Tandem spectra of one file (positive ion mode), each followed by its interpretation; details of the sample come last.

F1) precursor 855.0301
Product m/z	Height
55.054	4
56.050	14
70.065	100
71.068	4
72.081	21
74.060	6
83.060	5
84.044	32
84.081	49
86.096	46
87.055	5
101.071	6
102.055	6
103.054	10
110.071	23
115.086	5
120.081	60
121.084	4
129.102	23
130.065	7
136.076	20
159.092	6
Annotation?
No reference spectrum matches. No confident formula. By mass alone: 159.092 C10H11N2+, 136.076 C8H10NO+, 130.065 C9H8N+, 129.102 C6H13N2O+, 120.081 C8H10N+, 115.086 C5H11N2O+, 110.071 C5H8N3+, 103.054 C8H7+, 102.055 C4H8NO2+, 101.071 C4H9N2O+, 87.055 C3H7N2O+, 86.096 C5H12N+, 84.081 C5H10N+, 84.044 C4H6NO+, 83.060 C4H7N2+, 74.060 C3H8NO+, 72.081 C4H10N+, 70.065 C4H8N+, 56.050 C3H6N+. Often a marker: 136.076 (tyrosine immonium), 120.081 (phenylalanine immonium), 110.071 (histidine immonium); isomers are possible. Retention 5.3 min.

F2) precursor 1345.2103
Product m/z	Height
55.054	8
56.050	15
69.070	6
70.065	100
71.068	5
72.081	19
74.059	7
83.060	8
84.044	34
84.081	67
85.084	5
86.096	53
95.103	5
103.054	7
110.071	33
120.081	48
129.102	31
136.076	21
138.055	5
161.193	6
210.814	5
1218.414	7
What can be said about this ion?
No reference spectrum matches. No confident formula. By mass alone: 138.055 C7H8NO2+, 136.076 C8H10NO+, 129.102 C6H13N2O+, 120.081 C8H10N+, 110.071 C5H8N3+, 103.054 C8H7+, 86.096 C5H12N+, 84.081 C5H10N+, 84.044 C4H6NO+, 83.060 C4H7N2+, 74.059 C3H8NO+, 72.081 C4H10N+, 70.065 C4H8N+, 69.070 C5H9+, 56.050 C3H6N+, 55.054 C4H7+. Often a marker: 136.076 (tyrosine immonium), 120.081 (phenylalanine immonium), 110.071 (histidine immonium); isomers are possible. Retention 5.3 min.

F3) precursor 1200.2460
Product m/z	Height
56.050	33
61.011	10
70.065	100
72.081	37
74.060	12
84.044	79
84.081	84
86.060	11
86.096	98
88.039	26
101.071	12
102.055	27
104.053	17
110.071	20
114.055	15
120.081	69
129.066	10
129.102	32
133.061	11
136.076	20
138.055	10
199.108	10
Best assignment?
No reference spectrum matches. No confident formula. By mass alone: 138.055 C7H8NO2+, 136.076 C8H10NO+, 129.102 C6H13N2O+, 129.066 C5H9N2O2+, 120.081 C8H10N+, 114.055 C5H8NO2+, 110.071 C5H8N3+, 102.055 C4H8NO2+, 101.071 C4H9N2O+, 88.039 C3H6NO2+, 86.096 C5H12N+, 86.060 C4H8NO+, 84.081 C5H10N+, 84.044 C4H6NO+, 74.060 C3H8NO+, 72.081 C4H10N+, 70.065 C4H8N+, 56.050 C3H6N+. Often a marker: 136.076 (tyrosine immonium), 120.081 (phenylalanine immonium), 110.071 (histidine immonium); isomers are possible. Retention 5.3 min.

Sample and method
Source: Mus musculus
Acquired on: Q Exactive
Material: feces
Extract: 70% methanol
Genotype: wild type
Dataset: BAAT knockout mouse metabolome
Accession: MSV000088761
